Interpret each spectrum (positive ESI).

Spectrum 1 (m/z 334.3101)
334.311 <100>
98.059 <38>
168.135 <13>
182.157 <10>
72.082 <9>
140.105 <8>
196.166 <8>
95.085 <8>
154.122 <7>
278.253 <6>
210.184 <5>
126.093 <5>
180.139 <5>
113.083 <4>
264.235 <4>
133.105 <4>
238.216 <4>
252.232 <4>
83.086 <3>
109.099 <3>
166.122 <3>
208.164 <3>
Composition C22H40NO+; not identified further. This scan alone may not settle the call. It comes off at 544 s.

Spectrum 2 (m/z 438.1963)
231.083 <100>
276.143 <39> "C12H22NO6+ (C6H10O5 lost)"
258.133 <32> "C12H20NO5+ (C6H12O6 lost)"
230.137 <31> "C11H20NO4+"
132.101 <22> "C6H14NO2+"
86.097 <13>
210.112 <13> "C11H16NO3+"
232.085 <10>
212.127 <9> "C11H18NO3+"
277.148 <8>
341.165 <7>
213.072 <7>
161.066 <5>
97.027 <5>
392.193 <5>
231.049 <4> "C9H11O7+"
293.157 <4> "C13H25O7+ (C5H7NO4 lost)"
127.040 <4>
143.059 <4>
109.024 <4>
281.143 <4>
144.105 <4>
Composition C18H32NO11+; not identified further. This scan alone may not settle the call. It comes off at 25 s.

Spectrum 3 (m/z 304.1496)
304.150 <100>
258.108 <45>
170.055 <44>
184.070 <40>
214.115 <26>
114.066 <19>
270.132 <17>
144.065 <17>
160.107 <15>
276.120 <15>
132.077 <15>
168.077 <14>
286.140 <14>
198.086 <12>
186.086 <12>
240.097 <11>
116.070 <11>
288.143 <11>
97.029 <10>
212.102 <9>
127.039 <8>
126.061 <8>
Mass differences fit C2H6O to 258.108. Low-mass fragments fit 144.065 C6H10NO3+, 127.039 C6H7O3+, 116.070 C5H10NO2+. No formula scored well. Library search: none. It comes off at 24 s.

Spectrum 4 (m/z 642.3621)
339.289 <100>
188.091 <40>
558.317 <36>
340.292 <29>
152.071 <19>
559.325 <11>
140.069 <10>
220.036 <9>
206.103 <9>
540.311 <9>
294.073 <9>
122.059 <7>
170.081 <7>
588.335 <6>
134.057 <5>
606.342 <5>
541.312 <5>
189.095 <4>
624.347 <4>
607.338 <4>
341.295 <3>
Low-mass fragments fit 170.081 C8H12NO3+, 152.071 C8H10NO2+. No formula scored well. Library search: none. It comes off at 418 s.

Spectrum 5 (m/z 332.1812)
332.182 <100> "precursor"
286.140 <54> "C12H20N3O5+ (C2H6O lost)"
212.102 <51> "C9H14N3O3+ (C5H12O3 lost)"
198.087 <45> "C8H12N3O3+ (C6H14O3 lost)"
304.149 <32> "C12H22N3O6+ (C2H4 lost)"
144.065 <23> "C6H10NO3+ (C8H16N2O3 lost)"
170.057 <16> "C8H10O4+•"
196.107 <16> "C9H14N3O2+ (C5H12O4 lost)"
258.112 <16>
268.129 <15> "C12H18N3O4+ (C2H8O2 lost)"
229.106 <13> "C11H17O5+ (C3H9N3O lost)"
159.098 <12>
97.029 <11> "C5H5O2+"
118.085 <11> "C5H12NO2+"
287.140 <11>
160.108 <11> "C6H14N3O2+ (C8H12O4 lost)"
184.072 <9>
122.071 <8> "C6H8N3+"
168.075 <8>
200.101 <7> "C8H14N3O3+ (C6H12O3 lost)"
256.129 <7> "C11H18N3O4+ (C3H8O2 lost)"
114.065 <7> "C4H8N3O+"
Tentative composition C14H26N3O6+. It comes off at 92 s.

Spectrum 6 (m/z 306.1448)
260.103 <100> "C13H14N3O3+ (C2H6O lost)"
261.105 <18>
232.107 <13> "C12H14N3O2+ (C3H6O2 lost)"
134.061 <12>
250.113 <10>
204.073 <8>
222.083 <5>
Ion C15H20N3O4+, likely [M+H]+ of C15H19N3O4; structure open. It comes off at 213 s.

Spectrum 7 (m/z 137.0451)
137.045 <100> "precursor"
119.035 <57> "C5H3N4+ (H2O lost)"
110.034 <53> "C4H4N3O+ (HCN lost)"
103.054 <25>
121.064 <18>
91.054 <12>
94.039 <9> "C4H4N3+ (HNCO lost)"
120.038 <6>
77.038 <6>
92.023 <6>
82.040 <6> "C3H4N3+ (C2HNO lost)"
105.044 <5>
120.021 <5>
95.048 <4>
93.069 <3>
104.057 <2>
94.023 <2>
111.036 <2>
Likely Hypoxanthine, Oc1ncnc2nc[nH]c12 (C5H4N4O, [M+H]+). It comes off at 20 s.
Chance of each structure for C5H4N4O [M+H]+: Hypoxanthine, Oc1ncnc2nc[nH]c12 (0.82); Allopurinol, Oc1ncnc2n[nH]cc12 (0.05); other (0.13)

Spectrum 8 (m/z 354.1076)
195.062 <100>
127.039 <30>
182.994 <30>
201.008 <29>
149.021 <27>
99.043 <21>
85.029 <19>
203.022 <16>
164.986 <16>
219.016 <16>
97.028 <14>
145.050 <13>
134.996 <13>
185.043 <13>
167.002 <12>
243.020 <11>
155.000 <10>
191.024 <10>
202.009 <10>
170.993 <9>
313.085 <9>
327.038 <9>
Low-mass fragments fit 127.039 C6H7O3+, 97.028 C5H5O2+, 85.029 C4H5O2+. No formula scored well. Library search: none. It comes off at 174 s.

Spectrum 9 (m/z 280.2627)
95.085 <100> "C7H11+ (C11H23NO lost)"
81.070 <52> "C6H9+ (C12H25NO lost)"
109.100 <44> "C8H13+ (C10H21NO lost)"
133.100 <40> "C10H13+ (C8H21NO lost)"
119.086 <34> "C9H11+ (C9H23NO lost)"
93.070 <30> "C7H9+ (C11H25NO lost)"
105.071 <29>
121.102 <28> "C9H13+ (C9H21NO lost)"
83.085 <28> "C6H11+ (C12H23NO lost)"
91.053 <27> "C7H7+ (C11H27NO lost)"
107.085 <27> "C8H11+ (C10H23NO lost)"
161.132 <26>
263.237 <24> "C18H31O+ (NH3 lost)"
147.117 <23> "C11H15+ (C7H19NO lost)"
123.117 <23>
67.055 <20> "C5H7+"
97.100 <19> "C7H13+ (C11H21NO lost)"
111.080 <17> "C7H11O+ (C11H23N lost)"
96.088 <17>
245.224 <16> "C18H29+ (H2O + NH3 lost)"
135.116 <15> "C10H15+ (C8H19NO lost)"
100.077 <15>
Tentatively the lipid FA 18:2 amide (C18H33NO, [M+H]+). It comes off at 480 s.

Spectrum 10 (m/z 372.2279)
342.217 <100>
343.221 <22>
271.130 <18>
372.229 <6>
Mass differences fit CH2O to 342.217. Candidate ion formulas, none certain: C21H30N3O3+, score 0.45. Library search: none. It comes off at 345 s.

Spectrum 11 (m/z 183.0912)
183.091 <100> "precursor"
115.055 <25> "C9H7+ (C3H4N2 lost)"
168.068 <8> "C11H8N2+•"
142.061 <6>
124.051 <4>
139.074 <3>
[M+H]+ of C12H10N2; best candidate, uncertain: Harman, Cc1nccc2c1[nH]c1ccccc12. It comes off at 205 s.
Chance of each structure for C12H10N2 [M+H]+: Harman, Cc1nccc2c1[nH]c1ccccc12 (0.63); Marinoquinoline A, Cc1nc2ccccc2c2cc[nH]c12 (0.05); other (0.32)

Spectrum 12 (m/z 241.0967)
167.060 <100> "C11H7N2+ (C3H6O2 lost)"
185.071 <90> "C11H9N2O+ (C3H4O lost)"
213.068 <13>
186.076 <11>
140.047 <11>
168.064 <8>
241.094 <4> "precursor"
[M+H]+ of C14H12N2O2; best candidate, uncertain: CCOC(=O)c1cc2c(cn1)[nH]c1ccccc12. Class: Indoles and derivatives. It comes off at 270 s.
Chance of each structure for C14H12N2O2 [M+H]+: CCOC(=O)c1cc2c(cn1)[nH]c1ccccc12 (0.70); 1-Ethoxycarbonyl-beta-carboline, CCOC(=O)c1nccc2c1[nH]c1ccccc12 (0.14); other (0.16)

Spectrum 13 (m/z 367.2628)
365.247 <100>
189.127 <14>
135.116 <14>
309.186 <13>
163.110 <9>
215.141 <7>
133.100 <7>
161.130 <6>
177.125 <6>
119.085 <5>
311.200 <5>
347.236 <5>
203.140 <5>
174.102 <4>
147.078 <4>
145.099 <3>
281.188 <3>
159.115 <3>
Composition C25H35O2+; not identified further. This scan alone may not settle the call. It comes off at 512 s.

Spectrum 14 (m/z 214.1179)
186.087 <100> "C7H12N3O3+ (C2H4 lost)"
140.081 <54> "C6H10N3O+ (C3H6O2 lost)"
214.118 <46> "precursor"
87.055 <16> "C3H7N2O+ (C6H9NO2 lost)"
115.048 <13>
158.092 <12> "C6H12N3O2+ (C3H4O lost)"
168.075 <11>
115.087 <9> "C5H11N2O+ (C4H5NO2 lost)"
114.065 <7> "C4H8N3O+ (C5H8O2 lost)"
186.123 <6> "C8H16N3O2+ (CO lost)"
187.089 <6>
112.086 <6> "C5H10N3+ (C4H6O3 lost)"
141.085 <4>
174.983 <4>
Tentative composition C9H16N3O3+. This scan alone may not settle the call. It comes off at 33 s.

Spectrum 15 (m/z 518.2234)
338.160 <100> "C17H24NO6+ (C6H12O6 lost)"
320.149 <52> "C17H22NO5+ (C6H14O7 lost)"
194.119 <24>
272.129 <20>
500.206 <18>
321.153 <16>
120.079 <15> "C8H10N+"
339.163 <15>
273.131 <8>
264.124 <8>
206.116 <7> "C12H16NO2+"
85.029 <7> "C4H5O2+"
127.035 <6>
302.142 <6> "C10H24NO9+"
483.205 <6>
145.047 <5>
501.220 <5>
246.110 <5> "C14H16NO3+"
Tentative composition C23H36NO12+. It comes off at 194 s.

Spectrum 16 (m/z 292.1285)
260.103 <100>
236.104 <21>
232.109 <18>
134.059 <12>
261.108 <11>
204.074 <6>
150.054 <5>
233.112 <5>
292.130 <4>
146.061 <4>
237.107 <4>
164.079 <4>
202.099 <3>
Candidate ion formulas, none certain: C14H18N3O4+, score 0.64. Top candidate: [M+H]+ of C14H17N3O4. Under C14H18N3O4+: assigned ions: 260.103 C13H14N3O3+, 150.054 C8H8NO2+, 134.059 C8H8NO+. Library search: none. It comes off at 186 s.

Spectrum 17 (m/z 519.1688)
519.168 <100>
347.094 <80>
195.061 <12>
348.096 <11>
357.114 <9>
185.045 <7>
Mass differences fit C6H10O5 to 357.114, C12H20O10 to 195.061. No formula scored well. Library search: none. It comes off at 140 s.

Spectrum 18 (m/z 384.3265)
105.069 <100> "C8H9+"
122.096 <27> "C8H12N+"
106.074 <11>
384.324 <11> "precursor"
148.076 <8>
109.098 <6>
147.115 <4>
119.089 <4>
91.054 <3>
Ion C26H42NO+, likely [M+H]+ of C26H41NO; structure open. Class: Fatty Acyls. It comes off at 547 s.

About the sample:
Source given for the study: food metagenome
MS platform: maXis
Study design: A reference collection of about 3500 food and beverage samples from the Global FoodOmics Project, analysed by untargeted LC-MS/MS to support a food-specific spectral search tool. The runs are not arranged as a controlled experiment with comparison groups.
Extract: ethanol
Material: food and beverage
Method: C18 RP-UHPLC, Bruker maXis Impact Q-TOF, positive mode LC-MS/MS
Title: Global Foodomics dataset 3500
